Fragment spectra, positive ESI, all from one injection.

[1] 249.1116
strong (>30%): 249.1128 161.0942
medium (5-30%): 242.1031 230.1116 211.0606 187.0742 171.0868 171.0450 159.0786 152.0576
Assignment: Tentative composition C14H17O4+. Possibly formed in the source. Some main peaks are unassigned, so the spectrum may be mixed. Elutes at 2.8 min.

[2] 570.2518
strong (>30%): 219.1017 [C13H15O3+]
medium (5-30%): 536.6818 475.1181 356.6874 324.1485 237.1121 [C13H17O4+] 220.1057 181.0501 [C9H9O4+] 174.0693 110.8433
Assignment: Tentative composition C27H40NO12+. Elutes at 2.8 min.
Chance of each structure for C27H36O12 [M+NH4]+: 5'-Methoxyisolariciresinol 3alpha-O-beta-glucopyranoside, COc1cc2c(cc1O)C(c1cc(OC)c(O)c(OC)c1)C(COC1OC(CO)C(O)C(O)C1O)C(CO)C2: 0.13; COc1cc2c(cc1O)C(c1cc(OC)c(O)c(OC)c1)C(CO)C(COC1OC(CO)C(O)C(O)C1O)C2: 0.07; none of these: 0.80

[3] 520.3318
strong (>30%): 520.3317 [precursor] 503.3048 [C22H47O12+ (loss of NH3)] 133.0860 [C6H13O3+ from *CCOCCOCCO]
medium (5-30%): 505.3124 504.3059 415.2601 283.1750 [C12H27O7+ from *OCCOCCOCCOCCOCCOCCO] 221.1351 177.1110 [C8H17O4+ from *CCOCCOCCOCCO] 89.0609 [C4H9O2+ from *CCOCCO]
Assignment: [M+NH4]+ of C22H46O12, probably undecaethylene glycol, OCCOCCOCCOCCOCCOCCOCCOCCOCCOCCOCCO. Elutes at 2.8 min.
Chance of each structure for C22H46O12 [M+NH4]+: undecaethylene glycol, OCCOCCOCCOCCOCCOCCOCCOCCOCCOCCOCCO: 0.81; none of these: 0.19

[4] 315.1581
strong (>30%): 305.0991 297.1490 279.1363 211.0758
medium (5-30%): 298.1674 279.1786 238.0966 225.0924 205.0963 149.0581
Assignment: Tentative composition C19H23O4+. Some main peaks are unassigned, so the spectrum may be mixed. Elutes at 2.8 min.

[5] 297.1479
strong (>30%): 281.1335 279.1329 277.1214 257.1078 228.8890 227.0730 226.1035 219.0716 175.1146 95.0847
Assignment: Tentative composition C19H21O3+. A better scan would help confirm this. Some main peaks are unassigned, so the spectrum may be mixed. Elutes at 2.8 min.

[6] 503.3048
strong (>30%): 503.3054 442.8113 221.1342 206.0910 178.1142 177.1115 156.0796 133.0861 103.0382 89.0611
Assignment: [M+H]+ of C22H46O12, probably undecaethylene glycol, OCCOCCOCCOCCOCCOCCOCCOCCOCCOCCOCCO. Some main peaks are unassigned, so the spectrum may be mixed. Elutes at 2.8 min.

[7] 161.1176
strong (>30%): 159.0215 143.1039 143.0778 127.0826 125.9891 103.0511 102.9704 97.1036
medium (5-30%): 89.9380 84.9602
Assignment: Tentative composition C8H17O3+. Some main peaks are unassigned, so the spectrum may be mixed. Elutes at 2.8 min.

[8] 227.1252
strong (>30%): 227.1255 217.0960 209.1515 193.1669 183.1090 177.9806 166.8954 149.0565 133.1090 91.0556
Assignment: Tentative composition C10H20NaO4+. Another ion of the same compound would help confirm this. Some main peaks are unassigned, so the spectrum may be mixed. Elutes at 2.8 min.

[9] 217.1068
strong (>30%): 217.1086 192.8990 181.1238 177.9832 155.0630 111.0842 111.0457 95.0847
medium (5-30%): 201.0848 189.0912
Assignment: Composition C10H17O5+; not identified further. A better scan would help confirm this. Some main peaks are unassigned, so the spectrum may be mixed. Elutes at 2.8 min.

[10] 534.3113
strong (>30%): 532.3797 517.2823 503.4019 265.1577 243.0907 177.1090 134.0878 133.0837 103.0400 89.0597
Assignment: Precursor loses NH3 to 517.2823. By mass alone: 89.0597 C4H9O2+. Commonly read as 89.0597 (polyethylene glycol unit), though other structures fit. Elutes at 2.9 min.

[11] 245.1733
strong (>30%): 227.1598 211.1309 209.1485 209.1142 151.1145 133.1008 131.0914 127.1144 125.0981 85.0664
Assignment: Tentative composition C13H25O4+. Another ion of the same compound would help confirm this. Some main peaks are unassigned, so the spectrum may be mixed. Elutes at 2.9 min.

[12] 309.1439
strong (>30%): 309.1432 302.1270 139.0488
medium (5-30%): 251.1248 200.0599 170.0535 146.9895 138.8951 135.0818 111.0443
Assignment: Tentative composition C15H21N2O5+. This spectrum alone may not be enough to confirm it. Elutes at 2.9 min.

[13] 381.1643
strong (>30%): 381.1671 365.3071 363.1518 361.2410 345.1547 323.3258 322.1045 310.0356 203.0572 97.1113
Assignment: Precursor loses H2O to 363.1518. Elutes at 2.9 min.

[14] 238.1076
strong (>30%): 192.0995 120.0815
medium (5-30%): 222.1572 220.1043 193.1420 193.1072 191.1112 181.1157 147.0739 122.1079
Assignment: Composition C12H16NO4+; not identified further. A better scan would help confirm this. Elutes at 2.9 min.

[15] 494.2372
strong (>30%): 298.1510 [C11H24NO8+] 297.1477 [C19H21O3+] 286.1521 279.1396 261.1248 [C19H17O+] 237.1334 [C10H21O6+] 237.0910 [C16H13O2+] 221.0959 [C16H13O+] 211.0746 [C14H11O2+] 132.0583
Assignment: Tentative composition C25H36NO9+. A better scan would help confirm this. Elutes at 2.9 min.

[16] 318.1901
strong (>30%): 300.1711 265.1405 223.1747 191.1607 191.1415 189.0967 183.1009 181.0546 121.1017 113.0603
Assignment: Tentative composition C15H28NO6+. This spectrum alone may not be enough to confirm it. Some main peaks are unassigned, so the spectrum may be mixed. Elutes at 2.9 min.

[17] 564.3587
strong (>30%): 564.3577 [precursor] 547.3301 [C24H51O13+ (loss of NH3)]
medium (5-30%): 548.3307 177.1136 133.0867 [C6H13O3+ from *CCOCCOCCO] 89.0603 [C4H9O2+ from *CCOCCO]
weak (<5%): 549.3402 327.2036 [C14H31O8+ from *OCCOCCOCCOCCOCCOCCOCCO] 309.1881 [C14H29O7+ from *CCOCCOCCOCCOCCOCCOCCO] 167.0674
Assignment: [M+NH4]+ of C24H50O13, probably dodecaethylene glycol, OCCOCCOCCOCCOCCOCCOCCOCCOCCOCCOCCOCCO. Likely class: Organooxygen compounds. Elutes at 2.9 min.
Chance of each structure for C24H50O13 [M+NH4]+: dodecaethylene glycol, OCCOCCOCCOCCOCCOCCOCCOCCOCCOCCOCCOCCO: 0.79; none of these: 0.21

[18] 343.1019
strong (>30%): 181.0498 [C9H9O4+]
medium (5-30%): 343.1007 [precursor] 341.1895 325.0954 249.1128 182.0801 167.0726 163.1491 109.0327 99.0446 [C5H7O2+]
Assignment: Tentative composition C15H19O9+. Possibly formed in the source. Elutes at 2.9 min.

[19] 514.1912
strong (>30%): 343.0996 [C15H19O9+] 199.0608 [C9H11O5+] 182.0552 181.0485 [C9H9O4+] 137.0606 [C8H9O2+]
medium (5-30%): 331.1509 [C19H23O5+] 326.0836 200.0769 [C5H14NO7+] 138.0613 114.0920
Assignment: Likely formula C23H28O12 ([M+NH4]+, ion C23H32NO12+). Elutes at 2.9 min.
Chance of each structure for C23H28O12 [M+NH4]+: COc1cc(C(=O)OCC2OC(OCCc3ccc(O)c(O)c3)C(O)C(O)C2O)cc(OC)c1O: 0.13; COc1cc(CO)ccc1OC1OC(COC(=O)c2cc(OC)c(O)c(OC)c2)C(O)C(O)C1O: 0.09; COc1cc(C(=O)OCC2OC(Oc3ccc(CCO)cc3O)C(O)C(O)C2O)cc(OC)c1O: 0.08; COc1cc(C(=O)OCC2OC(Oc3cc(CCO)ccc3O)C(O)C(O)C2O)cc(OC)c1O: 0.07; none of these: 0.63

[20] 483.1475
strong (>30%): 181.0490 [C9H9O4+]
medium (5-30%): 343.1017 [C15H19O9+] 326.0828 325.0893 [C15H17O8+] 231.0730 [C6H15O9+] 182.0508 177.0570 152.0429 151.0369 145.0821
Assignment: Tentative composition C22H27O12+. Another ion of the same compound would help confirm this. Elutes at 2.9 min.

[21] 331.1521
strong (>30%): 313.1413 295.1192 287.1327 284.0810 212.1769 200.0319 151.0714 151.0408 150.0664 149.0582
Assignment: Tentative composition C19H23O5+. A better scan would help confirm this. Some main peaks are unassigned, so the spectrum may be mixed. Elutes at 2.9 min.

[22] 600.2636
strong (>30%): 267.1212 [C14H19O5+] 249.1124 [C14H17O4+]
medium (5-30%): 417.1685 301.1086 [C17H17O5+] 274.1017 251.1254 [C14H19O4+] 250.1142 249.1448 220.1115 [C16H14N+] 219.1011 [C13H15O3+]
Assignment: [M+NH4]+ of C28H38O13; probably Lyoniresinol 9'-glucoside, COc1cc(C2c3c(cc(OC)c(O)c3OC)CC(CO)C2COC2OC(CO)C(O)C(O)C2O)cc(OC)c1O or a near isomer. Likely class: Lignan glycosides. Elutes at 2.9 min.
Chance of each structure for C28H38O13 [M+NH4]+: Lyoniresinol 9'-glucoside, COc1cc(C2c3c(cc(OC)c(O)c3OC)CC(CO)C2COC2OC(CO)C(O)C(O)C2O)cc(OC)c1O: 0.19; Lyoniresinol 9-glucoside, COc1cc(C2c3c(cc(OC)c(O)c3OC)CC(COC3OC(CO)C(O)C(O)C3O)C2CO)cc(OC)c1O: 0.10; COc1cc(C2c3c(cc(OC)c(OC)c3O)CC(COC3OC(CO)C(O)C(O)C3O)C2CO)cc(O)c1OC: 0.08; COc1cc(C2c3c(cc(OC)c(OC)c3O)CC(CO)C2COC2OC(CO)C(O)C(O)C2O)cc(OC)c1O: 0.05; none of these: 0.58

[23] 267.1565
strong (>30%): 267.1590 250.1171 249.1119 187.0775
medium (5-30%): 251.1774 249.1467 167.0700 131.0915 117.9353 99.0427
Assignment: Tentative composition C15H23O4+. A better scan would help confirm this. Some main peaks are unassigned, so the spectrum may be mixed. Elutes at 2.9 min.

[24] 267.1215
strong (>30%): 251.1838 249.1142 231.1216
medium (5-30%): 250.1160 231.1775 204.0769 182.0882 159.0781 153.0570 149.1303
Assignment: Tentative composition C14H19O5+. A better scan would help confirm this. Some main peaks are unassigned, so the spectrum may be mixed. Elutes at 3.0 min.

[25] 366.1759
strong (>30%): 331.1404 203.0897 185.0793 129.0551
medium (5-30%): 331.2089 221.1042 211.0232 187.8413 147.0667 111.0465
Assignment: Precursor loses H2O + NH3 to 331.1404. Elutes at 3.0 min.

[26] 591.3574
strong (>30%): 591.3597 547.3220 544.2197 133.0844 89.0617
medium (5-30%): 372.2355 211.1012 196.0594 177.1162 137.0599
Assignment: Composition C26H55O14+; not identified further. A better scan would help confirm this. Some main peaks are unassigned, so the spectrum may be mixed. Elutes at 3.0 min.

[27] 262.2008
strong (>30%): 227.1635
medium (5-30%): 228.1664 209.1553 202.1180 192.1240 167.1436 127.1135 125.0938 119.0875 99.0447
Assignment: Tentative composition C13H28NO4+. Elutes at 3.0 min.

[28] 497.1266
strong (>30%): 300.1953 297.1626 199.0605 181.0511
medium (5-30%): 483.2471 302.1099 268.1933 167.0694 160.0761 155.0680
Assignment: Tentative composition C22H25O13+. A better scan would help confirm this. Some main peaks are unassigned, so the spectrum may be mixed. Elutes at 3.0 min.

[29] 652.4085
strong (>30%): 652.4099 [precursor] 635.3840 [C28H59O15+ (loss of NH3)] 133.0855 [C6H13O3+ from *CCOCCOCCO]
medium (5-30%): 636.3863 309.1996 309.1428 177.1103 [C8H17O4+ from *CCOCCOCCOCCO] 159.1116 89.0592 [C4H9O2+ from *CCOCCO] 87.0433 [C4H7O2+]
Assignment: [M+NH4]+ of C28H58O15, probably HO-PEG14-OH, OCCOCCOCCOCCOCCOCCOCCOCCOCCOCCOCCOCCOCCOCCO. Elutes at 3.1 min.
Chance of each structure for C28H58O15 [M+NH4]+: HO-PEG14-OH, OCCOCCOCCOCCOCCOCCOCCOCCOCCOCCOCCOCCOCCOCCO: 0.85; none of these: 0.15

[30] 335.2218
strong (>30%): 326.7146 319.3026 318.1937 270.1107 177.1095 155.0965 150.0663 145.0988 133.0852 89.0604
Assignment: Tentative composition C20H31O4+. A better scan would help confirm this. Some main peaks are unassigned, so the spectrum may be mixed. Elutes at 3.1 min.

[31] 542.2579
strong (>30%): 285.1292 [C21H17O+] 281.1817 280.1754 [C12H26NO6+] 264.1552 263.1479 [C12H23O6+] 245.1398 [C12H21O5+] 227.1261 [C12H19O4+] 171.1014 [C9H15O3+] 137.0558
medium (5-30%): 133.0653 [C9H9O+]
Assignment: Tentative composition C26H40NO11+. A better scan would help confirm this. Elutes at 3.1 min.

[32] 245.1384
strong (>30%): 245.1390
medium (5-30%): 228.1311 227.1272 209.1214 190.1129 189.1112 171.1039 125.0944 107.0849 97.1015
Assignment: Tentative composition C12H21O5+. A better scan would help confirm this. Elutes at 3.1 min.

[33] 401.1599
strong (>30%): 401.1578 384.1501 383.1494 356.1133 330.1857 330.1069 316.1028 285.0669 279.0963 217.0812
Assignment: Tentative composition C22H25O7+. A better scan would help confirm this. Some main peaks are unassigned, so the spectrum may be mixed. Elutes at 3.1 min.

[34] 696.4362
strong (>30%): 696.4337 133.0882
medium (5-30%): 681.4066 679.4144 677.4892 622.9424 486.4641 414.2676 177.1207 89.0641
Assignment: Tentative composition C30H66NO16+. A better scan would help confirm this. Elutes at 3.1 min.

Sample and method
Species: Homo sapiens
Acquired on: maXis
Study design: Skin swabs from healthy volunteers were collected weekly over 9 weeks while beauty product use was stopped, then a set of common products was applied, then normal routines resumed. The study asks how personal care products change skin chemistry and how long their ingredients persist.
Time: week 5.5
Material: skin swab, Arm
Method: C18 positive ESI, maXis Q-TOF
Clinical group: healthy
Treatment: common beauty products applied
Study: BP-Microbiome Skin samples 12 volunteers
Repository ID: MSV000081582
